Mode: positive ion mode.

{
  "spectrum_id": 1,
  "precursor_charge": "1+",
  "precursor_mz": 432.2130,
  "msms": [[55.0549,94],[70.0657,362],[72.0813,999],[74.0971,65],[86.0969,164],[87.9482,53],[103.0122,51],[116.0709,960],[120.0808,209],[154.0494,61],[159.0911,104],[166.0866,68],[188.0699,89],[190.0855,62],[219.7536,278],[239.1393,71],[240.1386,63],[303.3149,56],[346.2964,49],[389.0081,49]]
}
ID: Ion formula probably C22H30N3O6+. (p = 0.51). tR 3.6 min.
Peak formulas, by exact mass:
m/z 55.0549 C4H7+
m/z 70.0657 C4H8N+
m/z 72.0813 C4H10N+
m/z 74.0971 C4H12N+
m/z 86.0969 C5H12N+
m/z 116.0709 C5H10NO2+
m/z 120.0808 C8H10N+
m/z 154.0494 C7H8NO3+
m/z 159.0911 C10H11N2+
m/z 166.0866 C9H12NO2+
m/z 239.1393 C12H19N2O3+ (C10H11NO3 lost)
m/z 240.1386 C16H18NO+ (C6H12N2O5 lost)

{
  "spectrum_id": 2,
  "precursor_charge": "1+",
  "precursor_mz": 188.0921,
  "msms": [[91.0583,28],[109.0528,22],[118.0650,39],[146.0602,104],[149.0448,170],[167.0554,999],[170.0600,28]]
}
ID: Reads as siloxane background ion. (p = 0.95). tR 3.7 min.

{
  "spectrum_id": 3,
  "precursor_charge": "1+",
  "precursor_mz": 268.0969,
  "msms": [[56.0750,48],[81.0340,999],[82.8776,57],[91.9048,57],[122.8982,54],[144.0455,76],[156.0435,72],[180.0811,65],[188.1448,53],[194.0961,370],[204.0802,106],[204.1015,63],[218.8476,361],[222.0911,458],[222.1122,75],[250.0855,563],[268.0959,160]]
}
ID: Ion formula C16H14NO3+; adduct and structure open. A better scan would help confirm this. (p = 0.90). tR 3.7 min.
Peak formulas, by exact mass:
m/z 81.0340 C5H5O+ (C11H9NO2 lost)
m/z 144.0455 C9H6NO+ (C7H8O2 lost)
m/z 180.0811 C13H10N+ (C3H4O3 lost)
m/z 194.0961 C14H12N+ (C2H2O3 lost)
m/z 222.0911 C15H12NO+ (CH2O2 lost)
m/z 268.0959 precursor
Structure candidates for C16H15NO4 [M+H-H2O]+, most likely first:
Coumarin 343, O=C(O)c1cc2cc3c4c(c2oc1=O)CCCN4CCC3 0.30
something else 0.70

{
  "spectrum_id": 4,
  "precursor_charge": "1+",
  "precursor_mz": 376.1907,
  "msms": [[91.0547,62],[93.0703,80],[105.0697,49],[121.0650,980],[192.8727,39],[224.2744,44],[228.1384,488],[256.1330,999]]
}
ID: Ion formula probably C24H26NO3+. (p = 0.77). tR 3.7 min.
Peak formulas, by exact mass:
m/z 91.0547 C7H7+
m/z 93.0703 C7H9+
m/z 105.0697 C8H9+
m/z 121.0650 C8H9O+
m/z 228.1384 C15H18NO+ (C9H8O2 lost)
m/z 256.1330 C16H18NO2+ (C8H8O lost)

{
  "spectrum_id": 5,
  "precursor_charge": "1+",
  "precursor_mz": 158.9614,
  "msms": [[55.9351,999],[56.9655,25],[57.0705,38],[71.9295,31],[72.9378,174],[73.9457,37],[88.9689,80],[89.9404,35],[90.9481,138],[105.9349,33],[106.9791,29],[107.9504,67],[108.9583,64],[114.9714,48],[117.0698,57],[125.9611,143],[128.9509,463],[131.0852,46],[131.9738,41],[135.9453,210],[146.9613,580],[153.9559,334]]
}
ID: Reads as inorganic or metal-containing ion. (p = 0.80). tR 3.7 min.

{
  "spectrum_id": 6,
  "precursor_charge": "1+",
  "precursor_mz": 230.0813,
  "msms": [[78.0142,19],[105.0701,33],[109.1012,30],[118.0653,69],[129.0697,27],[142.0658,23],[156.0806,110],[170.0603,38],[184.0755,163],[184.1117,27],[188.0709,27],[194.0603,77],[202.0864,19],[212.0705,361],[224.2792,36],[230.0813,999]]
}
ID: Precursor loses H2O to 212.0705, 2 H2O to 194.0603, CH2O2 to 184.0755, C2H2O3 to 156.0806. Fragments with one fitting formula: 142.0658 C10H8N+, 129.0697 C10H9+, 118.0653 C8H8N+, 105.0701 C8H9+. tR 3.7 min.

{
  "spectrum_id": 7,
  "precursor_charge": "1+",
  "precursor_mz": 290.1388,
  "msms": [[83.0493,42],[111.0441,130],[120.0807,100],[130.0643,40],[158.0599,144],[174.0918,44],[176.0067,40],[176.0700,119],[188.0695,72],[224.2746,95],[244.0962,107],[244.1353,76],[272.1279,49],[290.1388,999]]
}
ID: C16H20NO4+; most likely C16H19NO4 as [M+H]+. No structure assigned. (p = 0.83). tR 3.7 min.
Peak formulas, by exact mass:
m/z 83.0493 C5H7O+
m/z 111.0441 C6H7O2+ (C10H13NO2 lost)
m/z 120.0807 C8H10N+ (C8H10O4 lost)
m/z 158.0599 C10H8NO+ (C6H12O3 lost)
m/z 174.0918 C11H12NO+ (C5H8O3 lost)
m/z 176.0700 C10H10NO2+ (C6H10O2 lost)
m/z 272.1279 C16H18NO3+ (H2O lost)
m/z 290.1388 precursor
Structure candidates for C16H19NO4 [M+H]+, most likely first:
Cc1ccc(C)c2c1C(=O)N(C(CC(C)C)C(=O)O)C2=O 0.12
Balfourodine, COc1cccc2c(=O)c3c(n(C)c12)OC(C(C)(C)O)C3 0.08
something else 0.80

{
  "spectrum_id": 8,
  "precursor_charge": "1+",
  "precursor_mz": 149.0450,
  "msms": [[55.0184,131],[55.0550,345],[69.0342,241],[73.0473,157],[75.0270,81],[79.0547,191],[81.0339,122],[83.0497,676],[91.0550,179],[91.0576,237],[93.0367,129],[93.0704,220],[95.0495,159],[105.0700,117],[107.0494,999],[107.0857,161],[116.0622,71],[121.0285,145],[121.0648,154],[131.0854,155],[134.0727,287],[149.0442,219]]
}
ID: Ion formula probably C5H9O5+. tR 3.7 min.

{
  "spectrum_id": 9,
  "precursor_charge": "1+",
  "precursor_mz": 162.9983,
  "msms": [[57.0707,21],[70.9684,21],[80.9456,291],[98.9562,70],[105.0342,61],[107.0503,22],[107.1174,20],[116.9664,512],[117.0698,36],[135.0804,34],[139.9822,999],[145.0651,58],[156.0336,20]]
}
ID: Reads as inorganic or metal-containing ion. (p = 0.80). tR 3.7 min.

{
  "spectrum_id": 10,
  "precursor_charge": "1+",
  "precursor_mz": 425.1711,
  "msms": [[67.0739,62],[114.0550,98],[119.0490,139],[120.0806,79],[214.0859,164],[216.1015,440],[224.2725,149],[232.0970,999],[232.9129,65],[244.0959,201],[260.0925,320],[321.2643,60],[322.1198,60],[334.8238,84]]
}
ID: C23H25N2O6+; most likely C23H24N2O6 as [M+H]+. No structure assigned. Likely class: Carboxylic acids and derivatives. (p = 0.82). tR 3.7 min.
Peak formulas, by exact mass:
m/z 114.0550 C5H8NO2+
m/z 119.0490 C8H7O+
m/z 120.0806 C8H10N+
m/z 214.0859 C13H12NO2+
m/z 216.1015 C13H14NO2+
m/z 232.0970 C13H14NO3+ (C10H11NO3 lost)
m/z 260.0925 C14H14NO4+ (C9H11NO2 lost)

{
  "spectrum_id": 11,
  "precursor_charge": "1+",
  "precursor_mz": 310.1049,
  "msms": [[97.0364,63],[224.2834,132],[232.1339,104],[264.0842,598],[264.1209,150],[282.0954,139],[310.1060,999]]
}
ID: Ion formula C16H17NNaO4+; adduct and structure open. This ion alone may not settle the call. Some main peaks are unassigned, so the spectrum may be mixed. tR 3.8 min.

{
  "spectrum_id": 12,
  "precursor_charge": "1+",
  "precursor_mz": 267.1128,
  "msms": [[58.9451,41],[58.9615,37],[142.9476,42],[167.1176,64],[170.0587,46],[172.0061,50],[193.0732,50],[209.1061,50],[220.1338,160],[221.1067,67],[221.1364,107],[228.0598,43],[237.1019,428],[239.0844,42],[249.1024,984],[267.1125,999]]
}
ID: Ion formula probably C16H15N2O2+. This ion alone may not settle the call. (p = 0.61). tR 3.8 min.
Peak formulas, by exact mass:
m/z 237.1019 C15H13N2O+ (CH2O lost)
m/z 249.1024 C16H13N2O+ (H2O lost)
m/z 267.1125 precursor

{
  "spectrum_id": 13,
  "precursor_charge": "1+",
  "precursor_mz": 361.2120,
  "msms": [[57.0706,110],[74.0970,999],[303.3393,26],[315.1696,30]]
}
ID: Ion formula probably C20H29N2O4+. (p = 0.83). tR 3.8 min.
Peak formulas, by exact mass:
m/z 57.0706 C4H9+
m/z 74.0970 C4H12N+

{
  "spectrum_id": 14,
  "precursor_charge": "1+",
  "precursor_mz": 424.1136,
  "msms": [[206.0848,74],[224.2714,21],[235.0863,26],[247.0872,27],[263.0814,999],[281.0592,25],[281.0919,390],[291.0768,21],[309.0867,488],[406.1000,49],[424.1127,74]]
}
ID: C21H18N3O7+; most likely C21H17N3O7 as [M+H]+. No structure assigned. (p = 0.85). tR 3.8 min.
Peak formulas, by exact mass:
m/z 263.0814 C16H11N2O2+ (C5H7NO5 lost)
m/z 281.0919 C16H13N2O3+ (C5H5NO4 lost)
m/z 424.1127 precursor
Structure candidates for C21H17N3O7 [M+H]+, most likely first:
O=C(O)CC(NC(=O)c1cc2c([nH]c3ccccc32)c(-c2ccc(CO)o2)n1)C(=O)O (in silico) 0.17
something else 0.83

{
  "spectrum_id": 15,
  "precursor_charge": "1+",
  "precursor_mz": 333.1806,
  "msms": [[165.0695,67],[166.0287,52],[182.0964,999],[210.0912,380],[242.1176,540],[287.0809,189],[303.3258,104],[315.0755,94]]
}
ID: Ion formula probably C18H25N2O4+. (p = 0.66). tR 3.8 min.
Peak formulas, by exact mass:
m/z 165.0695 C13H9+ (C5H16N2O4 lost)
m/z 182.0964 C13H12N+ (C5H13NO4 lost)
m/z 242.1176 C15H16NO2+ (C3H9NO2 lost)

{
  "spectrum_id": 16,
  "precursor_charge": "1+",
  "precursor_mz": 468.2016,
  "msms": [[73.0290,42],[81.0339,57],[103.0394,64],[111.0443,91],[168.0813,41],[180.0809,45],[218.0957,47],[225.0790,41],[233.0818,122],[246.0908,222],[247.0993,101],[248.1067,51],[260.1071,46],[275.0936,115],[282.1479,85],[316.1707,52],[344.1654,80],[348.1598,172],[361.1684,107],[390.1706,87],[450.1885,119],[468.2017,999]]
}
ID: Ion formula probably C26H30NO7+. (p = 0.56). tR 3.8 min.
Peak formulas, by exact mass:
m/z 73.0290 C3H5O2+
m/z 81.0339 C5H5O+
m/z 103.0394 C4H7O3+
m/z 111.0443 C6H7O2+
m/z 168.0813 C12H10N+
m/z 180.0809 C13H10N+
m/z 225.0790 C14H11NO2+•
m/z 233.0818 C13H13O4+
m/z 247.0993 C17H13NO+•
m/z 248.1067 C17H14NO+
m/z 260.1071 C18H14NO+
m/z 316.1707 C22H22NO+ (C4H8O6 lost)
m/z 344.1654 C23H22NO2+ (C3H8O5 lost)
m/z 348.1598 C22H22NO3+ (C4H8O4 lost)
m/z 361.1684 C23H23NO3+•
m/z 390.1706 C24H24NO4+ (C2H6O3 lost)
m/z 468.2017 precursor

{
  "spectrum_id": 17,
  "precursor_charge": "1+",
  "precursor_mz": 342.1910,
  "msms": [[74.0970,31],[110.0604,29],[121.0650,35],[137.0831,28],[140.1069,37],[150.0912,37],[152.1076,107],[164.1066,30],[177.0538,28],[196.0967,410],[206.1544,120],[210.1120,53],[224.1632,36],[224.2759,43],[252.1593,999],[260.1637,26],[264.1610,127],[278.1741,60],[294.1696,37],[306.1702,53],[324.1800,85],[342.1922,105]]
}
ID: C17H28NO6+; most likely C17H27NO6 as [M+H]+. No structure assigned. (p = 0.87). tR 3.8 min.
Peak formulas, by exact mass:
m/z 152.1076 C9H14NO+ (C8H14O5 lost)
m/z 196.0967 C10H14NO3+ (C7H14O3 lost)
m/z 206.1544 C13H20NO+ (C4H8O5 lost)
m/z 210.1120 C11H16NO3+ (C6H12O3 lost)
m/z 252.1593 C14H22NO3+ (C3H6O3 lost)
m/z 306.1702 C17H24NO4+ (2 H2O lost)
m/z 342.1922 precursor

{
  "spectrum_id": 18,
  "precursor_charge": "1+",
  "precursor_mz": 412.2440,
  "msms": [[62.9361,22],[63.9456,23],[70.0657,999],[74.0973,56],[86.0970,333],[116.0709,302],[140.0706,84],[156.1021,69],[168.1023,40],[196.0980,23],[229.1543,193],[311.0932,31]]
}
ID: [M+H]+ of C20H33N3O6; a weak lead is CCCNC(=O)C1OC1C(=O)NC(C(=O)N1CCCC1C(=O)OCC)C(C)CC or something close to it. Likely class: Carboxylic acids and derivatives. (p = 0.51). tR 3.8 min.
Peak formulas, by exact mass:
m/z 70.0657 C4H8N+
m/z 74.0973 C4H12N+
m/z 86.0970 C5H12N+
m/z 116.0709 C5H10NO2+
m/z 140.0706 C7H10NO2+
m/z 156.1021 C8H14NO2+
m/z 229.1543 C11H21N2O3+ (C9H13NO3 lost)

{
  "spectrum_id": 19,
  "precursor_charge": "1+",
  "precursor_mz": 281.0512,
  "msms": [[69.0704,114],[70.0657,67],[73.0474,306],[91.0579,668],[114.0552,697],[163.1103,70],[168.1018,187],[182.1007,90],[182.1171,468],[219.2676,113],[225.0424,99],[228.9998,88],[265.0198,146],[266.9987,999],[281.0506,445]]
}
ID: Reads as siloxane background ion. (p = 0.95). tR 3.8 min.

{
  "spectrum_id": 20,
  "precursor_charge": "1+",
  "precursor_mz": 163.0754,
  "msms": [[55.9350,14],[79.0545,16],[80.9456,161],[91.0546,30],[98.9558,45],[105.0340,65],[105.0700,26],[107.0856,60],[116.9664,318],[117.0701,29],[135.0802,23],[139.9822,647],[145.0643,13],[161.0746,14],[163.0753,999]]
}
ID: Ion formula C10H11O2+; adduct and structure open. This ion alone may not settle the call. Some main peaks are unassigned, so the spectrum may be mixed. tR 3.8 min.

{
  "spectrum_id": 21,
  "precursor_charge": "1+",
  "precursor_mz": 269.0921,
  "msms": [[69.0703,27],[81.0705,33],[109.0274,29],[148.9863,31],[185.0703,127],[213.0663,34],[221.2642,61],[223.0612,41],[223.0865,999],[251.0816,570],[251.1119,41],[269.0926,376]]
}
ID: Tentatively 4-oxo-4-(9H-pyrido[3,4-b]indol-1-yl)butanoic acid, O=C(O)CCC(=O)c1nccc2c1[nH]c1ccccc12 (C15H12N2O3, [M+H]+). (p = 0.54). tR 3.9 min.
Peak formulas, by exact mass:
m/z 223.0865 C14H11N2O+ (CH2O2 lost)
m/z 251.0816 C15H11N2O2+ (H2O lost)
m/z 269.0926 precursor
Structure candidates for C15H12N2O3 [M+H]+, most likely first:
4-oxo-4-(9H-pyrido[3,4-b]indol-1-yl)butanoic acid, O=C(O)CCC(=O)c1nccc2c1[nH]c1ccccc12 0.54
something else 0.46

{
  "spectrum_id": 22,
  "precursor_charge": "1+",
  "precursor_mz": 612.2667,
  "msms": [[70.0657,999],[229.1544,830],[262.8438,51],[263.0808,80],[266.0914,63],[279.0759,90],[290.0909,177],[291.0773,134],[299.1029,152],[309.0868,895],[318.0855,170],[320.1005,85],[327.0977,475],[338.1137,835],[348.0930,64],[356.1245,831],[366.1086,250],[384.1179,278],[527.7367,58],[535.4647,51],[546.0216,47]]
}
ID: C30H38N5O9+; most likely C30H37N5O9 as [M+H]+. No structure assigned. (p = 0.88). tR 3.9 min.
Peak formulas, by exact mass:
m/z 70.0657 C4H8N+
m/z 229.1544 C11H21N2O3+
m/z 290.0909 C14H14N2O5+•
m/z 291.0773 C17H11N2O3+
m/z 299.1029 C16H15N2O4+
m/z 318.0855 C15H14N2O6+•
m/z 320.1005 C13H14N5O5+
m/z 327.0977 C17H15N2O5+
m/z 338.1137 C18H16N3O4+
m/z 356.1245 C18H18N3O5+
m/z 366.1086 C19H16N3O5+
m/z 384.1179 C16H20N2O9+•

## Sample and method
The study covers: Botrytis cinerea, Bacillus subtilis
Instrument: Q Exactive HF
Preparation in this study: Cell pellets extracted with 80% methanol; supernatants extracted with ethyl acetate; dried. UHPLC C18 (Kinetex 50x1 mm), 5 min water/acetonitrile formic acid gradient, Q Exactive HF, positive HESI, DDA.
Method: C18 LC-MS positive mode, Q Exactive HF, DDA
Title: Botrytis-Bacillus - Interaction
Repository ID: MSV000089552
